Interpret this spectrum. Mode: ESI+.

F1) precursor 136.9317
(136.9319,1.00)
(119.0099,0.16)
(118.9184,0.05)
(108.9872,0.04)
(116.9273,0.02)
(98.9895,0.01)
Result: Reads as inorganic or metal-containing ion. A better scan would help confirm this. tR 315 s.

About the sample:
Organism: Mus musculus
MS platform: 6545 Q-TOF LC/MS
Extract: chloroform-methanol-water (1:3:1)
Material: bronchoalveolar lavage fluid
Treatment: untreated
Latitude and longitude as deposited: 40.00 N, 83.02 W
Health: healthy
Dataset: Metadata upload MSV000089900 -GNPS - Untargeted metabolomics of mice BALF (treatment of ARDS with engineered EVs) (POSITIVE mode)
Tags: BALF, Mouse, ARDS, Extracellular vesicles
